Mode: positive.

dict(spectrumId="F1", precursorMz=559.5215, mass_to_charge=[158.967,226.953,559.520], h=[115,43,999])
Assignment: Reads as inorganic or metal-containing ion. A better scan would help confirm this. (p = 0.78). tR 11.9 min.

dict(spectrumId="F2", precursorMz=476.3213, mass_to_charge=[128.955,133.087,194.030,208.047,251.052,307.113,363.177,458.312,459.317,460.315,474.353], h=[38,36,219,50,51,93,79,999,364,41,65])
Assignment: Ion formula probably C28H46NO3S+. (p = 0.53). tR 8.7 min.
Assigned peaks: m/z 194.030 C9H8NO2S+ | m/z 458.312 C28H44NO2S+ (loss of H2O)

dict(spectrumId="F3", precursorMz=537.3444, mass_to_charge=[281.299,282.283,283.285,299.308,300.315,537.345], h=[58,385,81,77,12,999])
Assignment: Ion formula probably C28H50NaO8+. This ion alone may not settle the call. tR 11.4 min.

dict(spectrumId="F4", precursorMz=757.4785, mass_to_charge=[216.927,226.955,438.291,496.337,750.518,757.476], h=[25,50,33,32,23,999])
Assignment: Ion formula probably C38H70NaO13+. This ion alone may not settle the call. tR 11.6 min.

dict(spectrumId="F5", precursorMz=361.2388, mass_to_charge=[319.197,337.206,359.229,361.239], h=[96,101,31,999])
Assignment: Ion formula probably C20H34NaO4+. A better scan would help confirm this. tR 8.0 min.

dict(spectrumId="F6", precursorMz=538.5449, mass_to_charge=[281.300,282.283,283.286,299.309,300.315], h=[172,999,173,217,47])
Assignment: Ion formula probably C34H69N2O2+. The selected precursor is its M+1 isotope peak. (p = 0.66). tR 11.3 min.

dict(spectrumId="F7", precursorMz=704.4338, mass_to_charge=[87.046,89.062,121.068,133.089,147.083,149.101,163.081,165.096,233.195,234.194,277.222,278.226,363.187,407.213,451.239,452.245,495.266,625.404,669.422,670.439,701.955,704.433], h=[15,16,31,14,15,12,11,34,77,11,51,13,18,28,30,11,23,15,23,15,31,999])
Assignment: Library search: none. No confident formula. Low-mass fragments fit 89.062 C4H9O2+, 87.046 C4H7O2+. tR 8.9 min.

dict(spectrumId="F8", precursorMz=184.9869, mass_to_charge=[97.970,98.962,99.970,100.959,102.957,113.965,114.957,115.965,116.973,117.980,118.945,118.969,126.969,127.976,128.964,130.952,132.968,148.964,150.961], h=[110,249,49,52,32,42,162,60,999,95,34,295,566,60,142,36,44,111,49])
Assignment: Reads as inorganic or metal-containing ion. (p = 0.80). tR 12.2 min.

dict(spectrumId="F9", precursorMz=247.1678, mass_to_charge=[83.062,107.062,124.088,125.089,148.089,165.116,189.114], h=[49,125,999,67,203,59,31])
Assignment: Ion formula probably C12H19N6+. (p = 0.74). tR 12.2 min.
Assigned peaks: m/z 83.062 C4H7N2+ | m/z 107.062 C6H7N2+ | m/z 124.088 C6H10N3+ | m/z 148.089 C8H10N3+ (loss of C4H9N3) | m/z 165.116 C8H13N4+ (loss of C4H6N2)

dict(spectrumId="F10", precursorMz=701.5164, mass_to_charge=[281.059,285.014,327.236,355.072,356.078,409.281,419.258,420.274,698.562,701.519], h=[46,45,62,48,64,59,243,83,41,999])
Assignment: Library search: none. Formula candidates: C39H74O8P+, score 0.13. tR 10.8 min.

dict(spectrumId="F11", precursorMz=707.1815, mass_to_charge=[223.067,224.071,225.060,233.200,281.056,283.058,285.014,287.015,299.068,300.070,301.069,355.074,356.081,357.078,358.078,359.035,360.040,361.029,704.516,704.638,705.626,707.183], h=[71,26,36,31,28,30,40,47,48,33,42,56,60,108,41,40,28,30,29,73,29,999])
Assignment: Ion formula probably C30H36NaO18+. A better scan would help confirm this. (p = 0.87). tR 9.3 min.
Assigned peaks: m/z 225.060 C7H13O8+ | m/z 299.068 C18H12NaO3+ | m/z 707.183 C30H36NaO18+ precursor

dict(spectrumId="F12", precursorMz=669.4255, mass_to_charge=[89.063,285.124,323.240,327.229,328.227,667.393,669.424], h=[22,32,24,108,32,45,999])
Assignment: Ion formula probably C34H62NaO11+. This ion alone may not settle the call. (p = 0.57). tR 8.4 min.
Assigned peaks: m/z 327.229 C20H32NaO2+ | m/z 669.424 C34H62NaO11+ precursor

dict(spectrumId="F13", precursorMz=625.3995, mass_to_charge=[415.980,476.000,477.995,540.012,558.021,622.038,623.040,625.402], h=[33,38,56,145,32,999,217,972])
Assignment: Ion formula probably C32H58NaO10+. This ion alone may not settle the call. Much of the strong signal is not assigned to this ion. tR 10.8 min.

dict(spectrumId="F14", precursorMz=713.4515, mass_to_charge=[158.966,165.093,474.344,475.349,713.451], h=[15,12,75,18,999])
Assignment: Ion formula probably C36H66NaO12+. This ion alone may not settle the call. tR 11.6 min.

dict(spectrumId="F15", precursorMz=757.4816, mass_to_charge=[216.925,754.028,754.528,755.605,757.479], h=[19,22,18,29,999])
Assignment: Ion formula probably C39H70N2O10P+. A better scan would help confirm this. tR 11.0 min.

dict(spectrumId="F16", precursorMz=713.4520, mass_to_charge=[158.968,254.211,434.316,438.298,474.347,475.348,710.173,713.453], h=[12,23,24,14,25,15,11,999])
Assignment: Ion formula probably C36H66NaO12+. This ion alone may not settle the call. tR 11.1 min.

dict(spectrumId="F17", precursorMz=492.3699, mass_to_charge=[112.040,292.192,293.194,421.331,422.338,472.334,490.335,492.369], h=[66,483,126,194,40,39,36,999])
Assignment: Ion C27H51NNaO5+, likely [M+Na]+ of C27H51NO5; structure open. Likely class: Carboxylic acids and derivatives. (p = 0.78). tR 8.5 min.
Assigned peaks: m/z 112.040 C5H6NO2+ | m/z 292.192 C15H27NNaO3+ | m/z 492.369 C27H51NNaO5+ precursor

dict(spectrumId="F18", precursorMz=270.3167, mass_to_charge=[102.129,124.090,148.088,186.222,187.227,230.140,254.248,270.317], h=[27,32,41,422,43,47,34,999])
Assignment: Ion formula C18H40N+; adduct and structure open. Likely class: Organonitrogen compounds. A better scan would help confirm this. (p = 0.96). tR 12.2 min.
Assigned peaks: m/z 102.129 C6H16N+ | m/z 186.222 C12H28N+ (loss of C6H12) | m/z 270.317 C18H40N+ precursor

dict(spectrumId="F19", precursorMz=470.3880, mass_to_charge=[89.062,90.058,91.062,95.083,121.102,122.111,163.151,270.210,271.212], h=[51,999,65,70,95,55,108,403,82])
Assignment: Ion formula probably C27H52NO5+. This ion alone may not settle the call. Much of the strong signal is not assigned to this ion. tR 8.5 min.

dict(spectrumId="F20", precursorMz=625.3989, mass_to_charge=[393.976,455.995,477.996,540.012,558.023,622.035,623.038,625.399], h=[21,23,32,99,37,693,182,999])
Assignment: Ion formula probably C32H58NaO10+. This ion alone may not settle the call. tR 11.4 min.

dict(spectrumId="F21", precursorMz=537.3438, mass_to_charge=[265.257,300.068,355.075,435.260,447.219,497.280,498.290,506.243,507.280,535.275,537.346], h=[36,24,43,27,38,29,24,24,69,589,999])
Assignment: Ion formula probably C28H50NaO8+. This ion alone may not settle the call. tR 8.3 min.

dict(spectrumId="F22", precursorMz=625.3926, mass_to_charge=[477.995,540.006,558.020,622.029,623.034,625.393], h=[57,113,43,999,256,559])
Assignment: Ion formula C32H58NaO10+; adduct and structure open. This ion alone may not settle the call. Much of the strong signal is not assigned to this ion. tR 12.1 min.

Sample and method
Sample origin: Homo sapiens
Instrument: maXis
Preparation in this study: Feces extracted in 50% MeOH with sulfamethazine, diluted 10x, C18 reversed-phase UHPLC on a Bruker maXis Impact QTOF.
Method: C18 RP-UHPLC, Bruker maXis Impact
Extract: 50% methanol
Treatment: with buffer
Clinical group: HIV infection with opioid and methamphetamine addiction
Material: feces
Title: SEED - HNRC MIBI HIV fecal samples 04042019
Keywords: CMI, SEED, HIV, fecal, Human
